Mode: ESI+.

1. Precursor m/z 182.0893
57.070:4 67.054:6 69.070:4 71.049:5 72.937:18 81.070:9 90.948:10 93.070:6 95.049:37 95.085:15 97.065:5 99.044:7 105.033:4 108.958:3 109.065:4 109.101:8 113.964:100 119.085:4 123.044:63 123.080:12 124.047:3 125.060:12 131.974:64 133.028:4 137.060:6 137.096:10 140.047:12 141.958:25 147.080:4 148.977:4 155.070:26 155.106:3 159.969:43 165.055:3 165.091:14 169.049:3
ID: By mass alone: 99.044 C5H7O2+. Eluted at 0.1 min.

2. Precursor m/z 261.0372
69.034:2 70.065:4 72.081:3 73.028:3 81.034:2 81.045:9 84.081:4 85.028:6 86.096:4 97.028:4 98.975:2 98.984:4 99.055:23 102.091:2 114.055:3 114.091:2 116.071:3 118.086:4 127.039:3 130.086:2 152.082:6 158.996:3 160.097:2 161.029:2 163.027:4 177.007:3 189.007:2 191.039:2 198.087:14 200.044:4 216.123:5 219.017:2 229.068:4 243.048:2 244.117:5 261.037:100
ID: Mass differences fit C6H10O5 to 98.984. By mass alone: 152.082 C7H10N3O+, 127.039 C6H7O3+, 116.071 C5H10NO2+, 114.055 C5H8NO2+, 99.055 C4H7N2O+, 97.028 C5H5O2+, 85.028 C4H5O2+, 84.081 C5H10N+, 81.045 C4H5N2+, 81.034 C5H5O+, 73.028 C3H5O2+, 70.065 C4H8N+, 69.034 C4H5O+. Often a marker: 84.081 (lysine or pipecolate immonium), 70.065 (proline immonium); isomers are possible. Eluted at 0.3 min.

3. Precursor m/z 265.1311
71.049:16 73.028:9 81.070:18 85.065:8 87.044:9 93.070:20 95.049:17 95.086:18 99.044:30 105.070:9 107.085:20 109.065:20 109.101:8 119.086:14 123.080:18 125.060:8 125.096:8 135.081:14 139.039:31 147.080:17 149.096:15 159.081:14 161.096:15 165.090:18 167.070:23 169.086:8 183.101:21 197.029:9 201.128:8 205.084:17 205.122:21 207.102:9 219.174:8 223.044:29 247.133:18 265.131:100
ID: Tentative composition C12H22KN2O2+. Another ion of the same compound would help confirm this. Eluted at 0.7 min.
Peak formulas, by exact mass: 265.131: C12H22KN2O2+ (precursor) | 165.090: C10H13O2+ | 161.096: C11H13O+ | 149.096: C10H13O+ | 147.080: C10H11O+ | 135.081: C9H11O+ | 125.096: C8H13O+ | 125.060: C7H9O2+ | 123.080: C8H11O+ | 119.086: C9H11+ | 109.101: C8H13+ | 109.065: C7H9O+ | 107.085: C8H11+ | 105.070: C8H9+ | 99.044: C5H7O2+ | 95.086: C7H11+ | 95.049: C6H7O+ | 93.070: C7H9+ | 87.044: C4H7O2+ | 85.065: C5H9O+ | 81.070: C6H9+ | 73.028: C3H5O2+ | 71.049: C4H7O+

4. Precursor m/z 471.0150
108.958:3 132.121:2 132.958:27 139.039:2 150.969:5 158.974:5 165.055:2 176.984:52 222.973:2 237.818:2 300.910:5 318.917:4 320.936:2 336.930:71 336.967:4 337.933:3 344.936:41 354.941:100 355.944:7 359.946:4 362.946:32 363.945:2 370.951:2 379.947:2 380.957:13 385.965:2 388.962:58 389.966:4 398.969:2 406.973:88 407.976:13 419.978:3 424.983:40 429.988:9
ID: Likely inorganic or metal-containing ion. Eluted at 1.0 min.

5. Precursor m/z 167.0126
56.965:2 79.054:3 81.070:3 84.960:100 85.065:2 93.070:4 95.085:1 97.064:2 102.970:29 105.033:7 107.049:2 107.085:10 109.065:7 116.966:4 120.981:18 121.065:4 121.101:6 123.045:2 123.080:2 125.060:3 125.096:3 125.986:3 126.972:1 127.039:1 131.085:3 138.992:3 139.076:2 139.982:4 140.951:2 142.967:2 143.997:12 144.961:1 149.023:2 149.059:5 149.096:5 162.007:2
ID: Likely inorganic or metal-containing ion. Eluted at 1.9 min.

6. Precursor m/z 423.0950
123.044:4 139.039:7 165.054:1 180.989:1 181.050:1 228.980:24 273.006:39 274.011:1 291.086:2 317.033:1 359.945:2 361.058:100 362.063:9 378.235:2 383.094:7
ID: Likely O=C(OCCOCCO)c1cc(C(=O)OCCOCCO)cc(S(=O)(=O)O)c1 (C16H22O11S, [M+H]+). Likely class: Benzene and substituted derivatives. Eluted at 2.0 min.
Peak formulas, by exact mass: 361.058: C14H17O9S+ (*CCOC(=O)c1cc(C(=O)OCCOCCO)cc(S(=O)(=O)O)c1) | 273.006: C10H9O7S+ | 228.980: C8H5O6S+ | 139.039: C7H7O3+
Structure candidates for C16H22O11S [M+H]+, most likely first: 0.74 O=C(OCCOCCO)c1cc(C(=O)OCCOCCO)cc(S(=O)(=O)O)c1 | 0.26 not listed

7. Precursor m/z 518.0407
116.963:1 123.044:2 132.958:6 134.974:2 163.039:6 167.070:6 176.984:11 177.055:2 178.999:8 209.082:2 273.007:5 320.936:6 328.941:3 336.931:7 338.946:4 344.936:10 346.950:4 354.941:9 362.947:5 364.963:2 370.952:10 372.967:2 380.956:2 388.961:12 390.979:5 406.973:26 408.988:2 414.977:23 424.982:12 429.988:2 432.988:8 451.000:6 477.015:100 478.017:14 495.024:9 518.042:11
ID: Likely inorganic or metal-containing ion. Eluted at 2.5 min.

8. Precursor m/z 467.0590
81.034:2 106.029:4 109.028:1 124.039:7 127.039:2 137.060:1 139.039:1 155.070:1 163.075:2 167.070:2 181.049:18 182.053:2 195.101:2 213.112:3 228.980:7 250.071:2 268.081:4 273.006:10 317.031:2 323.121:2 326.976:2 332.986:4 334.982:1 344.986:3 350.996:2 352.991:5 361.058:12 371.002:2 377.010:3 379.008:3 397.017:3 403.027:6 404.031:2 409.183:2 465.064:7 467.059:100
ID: By mass alone: 139.039 C7H7O3+, 127.039 C6H7O3+, 124.039 C6H6NO2+, 109.028 C6H5O2+, 81.034 C5H5O+. Eluted at 2.5 min.

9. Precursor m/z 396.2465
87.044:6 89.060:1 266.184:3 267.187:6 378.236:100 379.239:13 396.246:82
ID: Tentative composition C18H35N3NaO5+. Eluted at 2.7 min.
Peak formulas, by exact mass: 396.246: C18H35N3NaO5+ (precursor) | 378.236: C18H33N3NaO4+ loss of H2O | 87.044: C4H7O2+

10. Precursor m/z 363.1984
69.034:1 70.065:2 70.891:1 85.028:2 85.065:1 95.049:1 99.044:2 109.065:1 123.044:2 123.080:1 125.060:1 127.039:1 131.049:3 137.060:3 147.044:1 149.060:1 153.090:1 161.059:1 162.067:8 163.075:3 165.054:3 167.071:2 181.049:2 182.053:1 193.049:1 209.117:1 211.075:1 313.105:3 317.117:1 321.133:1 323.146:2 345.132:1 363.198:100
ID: By mass alone: 167.071 C9H11O3+, 137.060 C8H9O2+, 127.039 C6H7O3+, 125.060 C7H9O2+, 123.080 C8H11O+, 123.044 C7H7O2+, 109.065 C7H9O+, 99.044 C5H7O2+, 95.049 C6H7O+, 85.065 C5H9O+, 85.028 C4H5O2+, 70.065 C4H8N+, 69.034 C4H5O+. Often a marker: 70.065 (proline immonium); isomers are possible. Eluted at 2.8 min.

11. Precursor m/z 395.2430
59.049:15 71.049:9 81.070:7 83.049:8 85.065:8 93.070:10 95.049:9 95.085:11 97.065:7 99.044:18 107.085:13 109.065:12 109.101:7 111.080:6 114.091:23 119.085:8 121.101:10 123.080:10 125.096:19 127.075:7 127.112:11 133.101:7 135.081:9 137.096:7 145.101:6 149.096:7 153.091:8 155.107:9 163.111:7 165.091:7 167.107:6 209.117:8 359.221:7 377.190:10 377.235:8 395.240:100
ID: Mass differences fit 2 H2O to 359.221. By mass alone: 167.107 C10H15O2+, 163.111 C11H15O+, 155.107 C9H15O2+, 153.091 C9H13O2+, 149.096 C10H13O+, 145.101 C11H13+, 137.096 C9H13O+, 135.081 C9H11O+, 133.101 C10H13+, 127.112 C8H15O+, 127.075 C7H11O2+, 125.096 C8H13O+, 123.080 C8H11O+, 121.101 C9H13+, 119.085 C9H11+, 114.091 C6H12NO+, 111.080 C7H11O+, 109.101 C8H13+, 109.065 C7H9O+, 107.085 C8H11+, 99.044 C5H7O2+, 97.065 C6H9O+, 95.085 C7H11+, 95.049 C6H7O+, 93.070 C7H9+, 85.065 C5H9O+, 83.049 C5H7O+, 81.070 C6H9+, 71.049 C4H7O+, 59.049 C3H7O+. Eluted at 4.3 min.

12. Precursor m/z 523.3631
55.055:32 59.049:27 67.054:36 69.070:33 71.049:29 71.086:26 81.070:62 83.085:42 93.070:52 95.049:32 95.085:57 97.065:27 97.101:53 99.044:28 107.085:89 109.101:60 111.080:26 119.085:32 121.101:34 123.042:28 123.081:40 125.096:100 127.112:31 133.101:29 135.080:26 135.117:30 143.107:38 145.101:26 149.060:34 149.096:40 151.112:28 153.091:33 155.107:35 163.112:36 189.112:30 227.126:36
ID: Tentative composition C30H51O7+. Eluted at 6.0 min.
Peak formulas, by exact mass: 189.112: C9H17O4+ | 163.112: C11H15O+ | 155.107: C9H15O2+ | 153.091: C9H13O2+ | 151.112: C10H15O+ | 149.096: C10H13O+ | 149.060: C9H9O2+ | 145.101: C11H13+ | 143.107: C8H15O2+ | 135.117: C10H15+ | 135.080: C9H11O+ | 133.101: C10H13+ | 127.112: C8H15O+ | 125.096: C8H13O+ | 123.081: C8H11O+ | 121.101: C9H13+ | 119.085: C9H11+ | 111.080: C7H11O+ | 109.101: C8H13+ | 107.085: C8H11+ | 99.044: C5H7O2+ | 97.101: C7H13+ | 97.065: C6H9O+ | 95.085: C7H11+ | 95.049: C6H7O+ | 93.070: C7H9+ | 83.085: C6H11+ | 81.070: C6H9+ | 71.086: C5H11+ | 71.049: C4H7O+ | 69.070: C5H9+ | 67.054: C5H7+ | 59.049: C3H7O+ | 55.055: C4H7+

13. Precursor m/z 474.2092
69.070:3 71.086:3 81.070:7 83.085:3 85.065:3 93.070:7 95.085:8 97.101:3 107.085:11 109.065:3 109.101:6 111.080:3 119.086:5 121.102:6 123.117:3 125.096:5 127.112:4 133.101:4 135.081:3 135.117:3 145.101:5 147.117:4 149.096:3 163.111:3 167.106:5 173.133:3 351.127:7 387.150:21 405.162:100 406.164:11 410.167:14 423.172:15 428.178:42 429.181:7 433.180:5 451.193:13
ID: By mass alone: 125.096 C8H13O+, 121.102 C9H13+, 109.101 C8H13+, 107.085 C8H11+, 95.085 C7H11+, 93.070 C7H9+, 81.070 C6H9+. Eluted at 6.3 min.

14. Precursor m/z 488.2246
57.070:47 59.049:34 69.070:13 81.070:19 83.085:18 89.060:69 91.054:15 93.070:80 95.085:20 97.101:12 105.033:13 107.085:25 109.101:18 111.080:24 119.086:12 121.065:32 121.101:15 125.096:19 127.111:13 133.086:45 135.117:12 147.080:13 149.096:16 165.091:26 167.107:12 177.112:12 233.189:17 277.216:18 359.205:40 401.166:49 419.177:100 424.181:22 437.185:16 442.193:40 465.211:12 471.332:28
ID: By mass alone: 167.107 C10H15O2+, 165.091 C10H13O2+, 149.096 C10H13O+, 135.117 C10H15+, 133.086 C6H13O3+, 127.111 C8H15O+, 125.096 C8H13O+, 121.101 C9H13+, 121.065 C8H9O+, 119.086 C9H11+, 111.080 C7H11O+, 109.101 C8H13+, 107.085 C8H11+, 97.101 C7H13+, 95.085 C7H11+, 93.070 C7H9+, 91.054 C7H7+, 89.060 C4H9O2+, 83.085 C6H11+, 81.070 C6H9+, 69.070 C5H9+, 59.049 C3H7O+, 57.070 C4H9+. Often a marker: 133.086 (polyethylene glycol unit), 91.054 (benzyl or tropylium), 89.060 (polyethylene glycol unit); isomers are possible. Eluted at 6.7 min.

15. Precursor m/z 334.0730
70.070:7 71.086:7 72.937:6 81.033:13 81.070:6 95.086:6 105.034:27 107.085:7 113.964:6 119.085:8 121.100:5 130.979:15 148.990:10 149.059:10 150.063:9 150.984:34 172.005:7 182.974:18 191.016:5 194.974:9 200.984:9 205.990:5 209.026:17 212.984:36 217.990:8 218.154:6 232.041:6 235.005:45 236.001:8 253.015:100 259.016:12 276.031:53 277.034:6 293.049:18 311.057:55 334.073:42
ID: Reads as iron adduct ion (FeC15H20NO4+). Eluted at 6.7 min.

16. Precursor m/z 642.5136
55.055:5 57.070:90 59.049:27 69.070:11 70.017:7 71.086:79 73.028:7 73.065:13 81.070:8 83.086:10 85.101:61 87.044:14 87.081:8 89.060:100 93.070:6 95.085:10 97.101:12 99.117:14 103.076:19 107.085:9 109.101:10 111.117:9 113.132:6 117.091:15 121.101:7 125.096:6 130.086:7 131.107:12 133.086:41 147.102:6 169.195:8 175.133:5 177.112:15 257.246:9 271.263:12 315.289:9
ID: Likely formula C33H68O10 ([M+NH4]+, ion C33H72NO10+). Likely class: Organooxygen compounds. Eluted at 8.1 min.
Peak formulas, by exact mass: 315.289: C19H39O3+ | 271.263: C17H35O2+ | 257.246: C16H33O2+ | 177.112: C8H17O4+ | 175.133: C9H19O3+ | 169.195: C12H25+ | 147.102: C7H15O3+ | 133.086: C6H13O3+ | 131.107: C7H15O2+ | 125.096: C8H13O+ | 121.101: C9H13+ | 117.091: C6H13O2+ | 113.132: C8H17+ | 111.117: C8H15+ | 109.101: C8H13+ | 107.085: C8H11+ | 103.076: C5H11O2+ | 99.117: C7H15+ | 97.101: C7H13+ | 95.085: C7H11+ | 93.070: C7H9+ | 89.060: C4H9O2+ | 87.081: C5H11O+ | 87.044: C4H7O2+ | 85.101: C6H13+ | 83.086: C6H11+ | 81.070: C6H9+ | 73.065: C4H9O+ | 73.028: C3H5O2+ | 71.086: C5H11+ | 69.070: C5H9+ | 59.049: C3H7O+ | 57.070: C4H9+ | 55.055: C4H7+
Structure candidates for C33H68O10 [M+NH4]+, most likely first: 0.15 CCCCCCCCCCCCOCC(C)OCC(C)OCC(C)OCCOCCOCCOCCOCCOCCO | 0.06 CCCCCCCCCCCCCOCC(C)OCC(C)OCCOCCOCCOCCOCCOCCOCCO | 0.79 not listed

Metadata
Source given for the study: built environment
MS platform: Q Exactive
This injection: material: linoleum surface swab; method: C18 positive ESI Q Exactive Plus; setting: office building; surface location: floor_addIfOfficeOrLab; extract: 50% ethanol
Title: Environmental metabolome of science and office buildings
